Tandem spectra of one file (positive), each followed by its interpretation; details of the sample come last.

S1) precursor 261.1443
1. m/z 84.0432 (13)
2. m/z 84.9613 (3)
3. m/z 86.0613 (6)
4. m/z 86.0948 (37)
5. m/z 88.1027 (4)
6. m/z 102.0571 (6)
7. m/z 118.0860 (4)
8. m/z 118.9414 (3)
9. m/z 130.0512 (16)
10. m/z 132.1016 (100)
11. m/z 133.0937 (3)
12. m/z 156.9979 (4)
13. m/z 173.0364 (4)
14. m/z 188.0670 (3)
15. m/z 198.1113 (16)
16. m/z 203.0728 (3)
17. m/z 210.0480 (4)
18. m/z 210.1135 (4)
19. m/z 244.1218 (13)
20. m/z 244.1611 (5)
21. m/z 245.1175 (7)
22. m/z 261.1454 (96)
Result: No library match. No confident formula. Precursor loses C5H7NO3 to 132.1016. By mass alone: 132.1016 C6H14NO2+. RT 1.5 min.

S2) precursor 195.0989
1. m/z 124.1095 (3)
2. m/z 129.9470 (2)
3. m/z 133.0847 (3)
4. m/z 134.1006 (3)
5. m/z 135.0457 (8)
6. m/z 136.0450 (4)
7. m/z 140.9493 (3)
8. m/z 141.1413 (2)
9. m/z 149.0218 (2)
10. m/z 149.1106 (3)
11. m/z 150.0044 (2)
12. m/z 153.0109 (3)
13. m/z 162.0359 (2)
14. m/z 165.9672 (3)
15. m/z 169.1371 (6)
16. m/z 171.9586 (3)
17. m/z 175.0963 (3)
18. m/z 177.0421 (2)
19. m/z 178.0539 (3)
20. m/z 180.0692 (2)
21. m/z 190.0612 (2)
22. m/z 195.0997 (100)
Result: Best ion formula, uncertain: C9H16NaO3+. This scan alone may not settle the call. RT 1.7 min.

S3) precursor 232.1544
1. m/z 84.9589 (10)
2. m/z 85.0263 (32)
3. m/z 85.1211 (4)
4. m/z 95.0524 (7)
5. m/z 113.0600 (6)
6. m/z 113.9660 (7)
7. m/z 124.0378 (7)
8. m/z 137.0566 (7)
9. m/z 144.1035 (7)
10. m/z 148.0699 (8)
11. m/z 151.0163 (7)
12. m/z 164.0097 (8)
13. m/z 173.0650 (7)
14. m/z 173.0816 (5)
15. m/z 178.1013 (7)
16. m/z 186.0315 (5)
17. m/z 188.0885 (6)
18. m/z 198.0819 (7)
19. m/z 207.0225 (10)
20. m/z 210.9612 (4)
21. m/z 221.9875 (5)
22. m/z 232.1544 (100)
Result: The ion is C11H22NO4+. This scan alone may not settle the call. RT 1.3 min.

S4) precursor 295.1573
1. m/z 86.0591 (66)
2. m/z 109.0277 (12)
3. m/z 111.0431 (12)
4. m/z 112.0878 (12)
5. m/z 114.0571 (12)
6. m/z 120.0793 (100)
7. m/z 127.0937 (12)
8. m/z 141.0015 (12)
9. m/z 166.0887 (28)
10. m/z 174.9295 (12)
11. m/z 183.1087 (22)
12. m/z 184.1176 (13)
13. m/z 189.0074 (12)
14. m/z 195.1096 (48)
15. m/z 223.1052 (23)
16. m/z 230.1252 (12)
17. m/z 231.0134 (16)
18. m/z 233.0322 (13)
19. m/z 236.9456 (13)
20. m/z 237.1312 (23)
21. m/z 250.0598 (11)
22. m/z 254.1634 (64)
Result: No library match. No confident formula. RT 1.5 min.

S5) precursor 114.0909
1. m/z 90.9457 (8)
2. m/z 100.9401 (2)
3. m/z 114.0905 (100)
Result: Best ion formula, uncertain: C6H12NO+. This scan alone may not settle the call. RT 1.5 min.

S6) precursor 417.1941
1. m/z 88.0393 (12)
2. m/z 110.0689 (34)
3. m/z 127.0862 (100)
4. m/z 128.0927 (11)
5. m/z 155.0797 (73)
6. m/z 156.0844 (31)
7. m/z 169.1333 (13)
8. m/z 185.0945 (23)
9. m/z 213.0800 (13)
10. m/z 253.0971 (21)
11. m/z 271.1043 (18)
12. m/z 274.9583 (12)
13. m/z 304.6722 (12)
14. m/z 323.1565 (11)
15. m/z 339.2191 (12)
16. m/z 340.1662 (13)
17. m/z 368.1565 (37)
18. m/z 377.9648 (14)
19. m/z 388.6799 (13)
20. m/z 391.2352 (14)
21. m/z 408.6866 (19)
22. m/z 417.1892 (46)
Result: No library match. No confident formula. By mass alone: 169.1333 C9H17N2O+, 127.0862 C6H11N2O+, 88.0393 C3H6NO2+. RT 1.6 min.

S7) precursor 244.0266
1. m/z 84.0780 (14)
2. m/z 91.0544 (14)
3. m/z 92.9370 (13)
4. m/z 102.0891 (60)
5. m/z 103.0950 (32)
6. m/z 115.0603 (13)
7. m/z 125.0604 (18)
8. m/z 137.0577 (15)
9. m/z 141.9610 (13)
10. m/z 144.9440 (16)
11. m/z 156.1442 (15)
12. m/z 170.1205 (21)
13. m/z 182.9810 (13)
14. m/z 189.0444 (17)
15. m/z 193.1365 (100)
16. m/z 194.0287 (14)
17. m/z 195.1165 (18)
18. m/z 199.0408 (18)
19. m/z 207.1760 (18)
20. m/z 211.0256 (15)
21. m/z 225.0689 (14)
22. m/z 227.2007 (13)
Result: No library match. No confident formula. By mass alone: 91.0544 C7H7+. RT 1.5 min.

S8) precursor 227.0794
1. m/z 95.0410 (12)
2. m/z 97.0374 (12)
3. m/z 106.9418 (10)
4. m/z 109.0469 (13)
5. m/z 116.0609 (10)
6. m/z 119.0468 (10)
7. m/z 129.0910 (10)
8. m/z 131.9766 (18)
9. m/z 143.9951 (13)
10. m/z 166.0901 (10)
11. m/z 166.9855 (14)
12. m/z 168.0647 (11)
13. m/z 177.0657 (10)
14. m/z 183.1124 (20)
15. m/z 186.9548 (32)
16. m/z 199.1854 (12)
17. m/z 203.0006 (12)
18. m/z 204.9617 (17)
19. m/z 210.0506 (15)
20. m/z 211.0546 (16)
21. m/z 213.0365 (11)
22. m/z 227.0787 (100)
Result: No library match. No confident formula. By mass alone: 168.0647 C8H10NO3+. RT 1.5 min.

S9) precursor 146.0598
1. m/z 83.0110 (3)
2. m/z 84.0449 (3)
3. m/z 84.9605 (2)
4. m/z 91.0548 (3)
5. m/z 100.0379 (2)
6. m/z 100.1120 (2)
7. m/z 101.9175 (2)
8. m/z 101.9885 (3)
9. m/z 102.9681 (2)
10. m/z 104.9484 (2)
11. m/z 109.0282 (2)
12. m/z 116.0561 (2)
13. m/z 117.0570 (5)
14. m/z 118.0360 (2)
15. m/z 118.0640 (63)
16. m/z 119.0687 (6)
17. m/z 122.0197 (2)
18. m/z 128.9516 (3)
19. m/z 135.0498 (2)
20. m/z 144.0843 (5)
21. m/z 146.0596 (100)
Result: The ion is C9H8NO+. This scan alone may not settle the call. RT 1.4 min.
Annotated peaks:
  91.0548 C7H7+ loss of C2HNO
  118.0640 C8H8N+ loss of CO
  146.0596 C9H8NO+ precursor

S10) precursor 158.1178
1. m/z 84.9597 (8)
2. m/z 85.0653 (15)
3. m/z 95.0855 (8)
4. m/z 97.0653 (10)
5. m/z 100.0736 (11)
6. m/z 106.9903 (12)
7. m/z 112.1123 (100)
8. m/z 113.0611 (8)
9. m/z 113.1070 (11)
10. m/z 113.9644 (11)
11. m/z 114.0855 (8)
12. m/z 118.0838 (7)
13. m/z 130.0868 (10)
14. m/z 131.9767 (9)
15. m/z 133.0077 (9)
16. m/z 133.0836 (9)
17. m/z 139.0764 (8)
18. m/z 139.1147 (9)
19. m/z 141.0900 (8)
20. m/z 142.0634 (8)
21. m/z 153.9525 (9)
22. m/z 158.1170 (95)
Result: Best ion formula, uncertain: C8H16NO2+. RT 1.5 min.
Annotated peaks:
  85.0653 C5H9O+ loss of C3H7NO
  95.0855 C7H11+ loss of CH5NO2
  97.0653 C6H9O+ loss of C2H7NO
  112.1123 C7H14N+ loss of CH2O2
  141.0900 C8H13O2+ loss of NH3
  158.1170 C8H16NO2+ precursor

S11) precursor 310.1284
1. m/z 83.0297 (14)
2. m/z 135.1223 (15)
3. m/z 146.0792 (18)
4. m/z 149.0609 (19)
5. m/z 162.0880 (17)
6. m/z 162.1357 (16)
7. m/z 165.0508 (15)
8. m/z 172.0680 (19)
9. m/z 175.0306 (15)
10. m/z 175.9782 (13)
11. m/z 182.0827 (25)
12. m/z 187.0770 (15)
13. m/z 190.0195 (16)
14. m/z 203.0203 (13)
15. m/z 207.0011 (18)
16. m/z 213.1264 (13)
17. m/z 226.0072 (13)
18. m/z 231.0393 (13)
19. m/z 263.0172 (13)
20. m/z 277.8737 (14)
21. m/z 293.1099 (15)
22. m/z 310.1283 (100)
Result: The ion is C15H20NO6+. This scan alone may not settle the call. Much of the strong signal is not assigned to this ion. RT 1.2 min.

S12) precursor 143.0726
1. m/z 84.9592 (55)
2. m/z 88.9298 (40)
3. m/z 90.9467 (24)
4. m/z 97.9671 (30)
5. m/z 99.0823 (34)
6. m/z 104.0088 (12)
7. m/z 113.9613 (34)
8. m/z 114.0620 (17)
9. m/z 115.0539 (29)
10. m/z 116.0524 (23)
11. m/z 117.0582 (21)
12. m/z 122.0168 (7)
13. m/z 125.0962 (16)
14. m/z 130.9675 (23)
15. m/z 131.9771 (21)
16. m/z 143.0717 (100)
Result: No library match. No confident formula. Precursor loses CO2 to 99.0823. By mass alone: 115.0539 C9H7+. RT 1.5 min.

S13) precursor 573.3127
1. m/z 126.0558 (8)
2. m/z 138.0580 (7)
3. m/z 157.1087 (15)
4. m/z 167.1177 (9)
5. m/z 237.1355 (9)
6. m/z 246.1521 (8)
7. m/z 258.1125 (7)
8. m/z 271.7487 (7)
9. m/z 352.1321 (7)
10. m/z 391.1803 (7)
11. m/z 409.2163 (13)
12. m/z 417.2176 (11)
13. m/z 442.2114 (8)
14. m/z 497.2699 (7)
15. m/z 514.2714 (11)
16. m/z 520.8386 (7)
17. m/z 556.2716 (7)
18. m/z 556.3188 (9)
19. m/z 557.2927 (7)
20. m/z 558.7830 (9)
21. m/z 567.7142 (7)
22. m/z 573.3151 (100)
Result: Best ion formula, uncertain: C27H41N8O6+. This scan alone may not settle the call. RT 1.7 min.

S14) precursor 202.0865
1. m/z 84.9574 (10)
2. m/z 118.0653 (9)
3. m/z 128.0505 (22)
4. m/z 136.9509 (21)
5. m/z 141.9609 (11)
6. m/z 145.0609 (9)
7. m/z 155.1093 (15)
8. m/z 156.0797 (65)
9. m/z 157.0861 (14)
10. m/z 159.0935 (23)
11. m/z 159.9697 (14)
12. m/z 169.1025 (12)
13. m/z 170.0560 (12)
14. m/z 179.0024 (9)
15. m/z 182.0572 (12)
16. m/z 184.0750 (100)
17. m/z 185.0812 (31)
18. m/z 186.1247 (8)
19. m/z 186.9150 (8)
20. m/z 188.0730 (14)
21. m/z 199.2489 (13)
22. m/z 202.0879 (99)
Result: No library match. No confident formula. Precursor loses H2O to 184.0750, CH2O2 to 156.0797. By mass alone: 156.0797 C11H10N+. RT 1.5 min.

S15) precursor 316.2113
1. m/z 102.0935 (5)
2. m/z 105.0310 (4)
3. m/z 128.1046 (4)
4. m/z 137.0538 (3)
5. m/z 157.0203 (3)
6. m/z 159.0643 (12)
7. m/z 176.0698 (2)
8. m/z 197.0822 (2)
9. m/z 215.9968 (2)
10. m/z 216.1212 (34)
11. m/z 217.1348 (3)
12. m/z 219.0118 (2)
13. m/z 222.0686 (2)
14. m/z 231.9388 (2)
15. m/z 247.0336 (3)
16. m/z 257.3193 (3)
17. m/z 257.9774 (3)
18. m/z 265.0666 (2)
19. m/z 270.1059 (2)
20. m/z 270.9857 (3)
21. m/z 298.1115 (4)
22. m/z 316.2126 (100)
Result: Best ion formula, uncertain: C16H30NO5+. RT 1.6 min.

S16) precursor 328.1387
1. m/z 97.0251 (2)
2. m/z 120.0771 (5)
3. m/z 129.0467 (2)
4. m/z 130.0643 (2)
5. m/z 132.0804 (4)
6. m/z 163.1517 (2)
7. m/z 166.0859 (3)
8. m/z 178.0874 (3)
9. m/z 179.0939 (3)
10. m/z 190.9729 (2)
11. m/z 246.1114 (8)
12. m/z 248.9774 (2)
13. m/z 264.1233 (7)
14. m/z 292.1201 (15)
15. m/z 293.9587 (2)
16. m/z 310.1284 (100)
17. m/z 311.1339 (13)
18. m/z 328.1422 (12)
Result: Likely formula C15H21NO7 ([M+H]+, ion C15H22NO7+). RT 1.2 min.
Annotated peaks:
  246.1114 C14H16NO3+ loss of CH6O4
  310.1284 C15H20NO6+ loss of H2O

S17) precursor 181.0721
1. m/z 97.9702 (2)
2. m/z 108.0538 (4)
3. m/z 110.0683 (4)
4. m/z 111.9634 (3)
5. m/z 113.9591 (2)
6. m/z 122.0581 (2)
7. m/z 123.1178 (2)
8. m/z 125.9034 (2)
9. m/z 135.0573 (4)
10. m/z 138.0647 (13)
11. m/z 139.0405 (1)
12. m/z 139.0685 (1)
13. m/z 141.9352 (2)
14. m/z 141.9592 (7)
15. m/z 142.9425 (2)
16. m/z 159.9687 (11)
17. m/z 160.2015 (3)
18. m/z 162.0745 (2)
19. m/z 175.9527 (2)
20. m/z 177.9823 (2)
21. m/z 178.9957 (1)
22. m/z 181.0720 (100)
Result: Tentatively Theobromine, Cn1cnc2c1c(=O)[nH]c(=O)n2C or a related isomer (C7H8N4O2, [M+H]+). RT 1.4 min.

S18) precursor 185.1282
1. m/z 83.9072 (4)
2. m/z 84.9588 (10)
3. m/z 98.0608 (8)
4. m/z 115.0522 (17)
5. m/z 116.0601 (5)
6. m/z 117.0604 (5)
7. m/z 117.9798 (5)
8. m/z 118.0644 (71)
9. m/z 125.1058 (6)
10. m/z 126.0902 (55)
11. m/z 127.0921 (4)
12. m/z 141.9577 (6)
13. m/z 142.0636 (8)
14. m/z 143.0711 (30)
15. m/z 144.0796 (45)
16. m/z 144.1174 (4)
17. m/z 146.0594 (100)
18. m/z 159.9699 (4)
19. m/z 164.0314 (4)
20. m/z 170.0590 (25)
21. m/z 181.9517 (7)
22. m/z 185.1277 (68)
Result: The ion is C9H17N2O2+. Much of the strong signal is not assigned to this ion. RT 1.4 min.

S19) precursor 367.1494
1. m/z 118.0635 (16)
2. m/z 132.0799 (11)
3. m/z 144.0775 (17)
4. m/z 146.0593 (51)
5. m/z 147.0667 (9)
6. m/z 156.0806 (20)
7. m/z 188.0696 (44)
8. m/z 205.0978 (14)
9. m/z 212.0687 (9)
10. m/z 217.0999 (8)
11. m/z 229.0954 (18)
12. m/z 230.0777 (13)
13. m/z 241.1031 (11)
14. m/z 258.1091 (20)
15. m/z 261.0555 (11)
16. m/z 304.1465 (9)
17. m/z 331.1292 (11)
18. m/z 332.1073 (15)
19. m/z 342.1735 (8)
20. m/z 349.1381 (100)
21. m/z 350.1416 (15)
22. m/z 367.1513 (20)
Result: Likely formula C17H22N2O7 ([M+H]+, ion C17H23N2O7+). RT 1.4 min.
Chance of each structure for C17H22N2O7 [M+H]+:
  1-beta-D-Glucopyranosyl-L-tryptophan, NC(Cc1cn(C2OC(CO)C(O)C(O)C2O)c2ccccc12)C(=O)O 15%
  something else 85%
Annotated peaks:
  132.0799 C9H10N+
  146.0593 C9H8NO+
  156.0806 C11H10N+
  188.0696 C11H10NO2+ loss of C6H13NO5
  229.0954 C13H13N2O2+ loss of C4H10O5
  230.0777 C10H14O6+•
  241.1031 C7H17N2O7+ loss of C10H6
  258.1091 C12H18O6+•
  349.1381 C17H21N2O6+ loss of H2O
  367.1513 C17H23N2O7+ precursor

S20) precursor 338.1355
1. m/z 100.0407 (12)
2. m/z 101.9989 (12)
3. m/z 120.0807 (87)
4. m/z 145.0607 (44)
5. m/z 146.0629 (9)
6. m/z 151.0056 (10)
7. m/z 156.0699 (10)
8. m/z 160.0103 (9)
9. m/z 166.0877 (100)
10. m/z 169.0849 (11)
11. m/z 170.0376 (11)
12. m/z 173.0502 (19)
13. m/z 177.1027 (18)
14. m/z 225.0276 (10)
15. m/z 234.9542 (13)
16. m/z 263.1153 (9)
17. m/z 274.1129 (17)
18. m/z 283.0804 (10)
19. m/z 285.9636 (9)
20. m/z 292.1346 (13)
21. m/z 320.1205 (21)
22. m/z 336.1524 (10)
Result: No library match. No confident formula. By mass alone: 145.0607 C5H9N2O3+, 120.0807 C8H10N+. RT 1.6 min.

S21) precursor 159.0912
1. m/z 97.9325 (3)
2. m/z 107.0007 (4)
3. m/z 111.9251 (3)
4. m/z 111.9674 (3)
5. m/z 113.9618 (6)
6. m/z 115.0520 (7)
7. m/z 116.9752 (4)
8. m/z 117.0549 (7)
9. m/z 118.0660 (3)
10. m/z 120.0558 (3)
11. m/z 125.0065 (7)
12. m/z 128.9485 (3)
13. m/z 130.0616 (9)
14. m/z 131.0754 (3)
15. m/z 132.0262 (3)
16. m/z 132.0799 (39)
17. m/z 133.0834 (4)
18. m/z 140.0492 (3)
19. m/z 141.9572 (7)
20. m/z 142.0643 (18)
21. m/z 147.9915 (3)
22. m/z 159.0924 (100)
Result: Likely formula C10H10N2 ([M+H]+, ion C10H11N2+). This scan alone may not settle the call. RT 1.4 min.
Chance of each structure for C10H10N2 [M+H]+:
  1,2,3,4-tetrahydropyrrolo[2,3-b]indole, c1ccc2c3c([nH]c2c1)NCC3 31%
  2-(1H-indol-3-yl)ethanimine, N=CCc1c[nH]c2ccccc12 5%
  something else 64%
Annotated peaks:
  132.0799 C9H10N+ loss of HCN
  142.0643 C10H8N+ loss of NH3
  159.0924 C10H11N2+ precursor

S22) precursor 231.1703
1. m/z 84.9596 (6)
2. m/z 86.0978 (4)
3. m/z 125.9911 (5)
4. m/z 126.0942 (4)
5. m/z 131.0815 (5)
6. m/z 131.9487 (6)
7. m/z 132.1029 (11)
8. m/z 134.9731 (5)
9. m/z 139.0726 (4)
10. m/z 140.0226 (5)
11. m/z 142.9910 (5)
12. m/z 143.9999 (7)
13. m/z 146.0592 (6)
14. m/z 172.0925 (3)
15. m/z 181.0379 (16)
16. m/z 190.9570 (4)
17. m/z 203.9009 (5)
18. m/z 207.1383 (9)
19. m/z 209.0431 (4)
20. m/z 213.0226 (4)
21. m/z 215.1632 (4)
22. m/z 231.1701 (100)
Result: The ion is C11H23N2O3+. This scan alone may not settle the call. RT 1.6 min.

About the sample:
Organism: Homo sapiens
Acquired on: maXis 4G
Preparation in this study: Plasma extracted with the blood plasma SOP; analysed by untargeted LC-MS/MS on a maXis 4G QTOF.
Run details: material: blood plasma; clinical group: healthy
Project: Nobel twin study blood plasma
Accession: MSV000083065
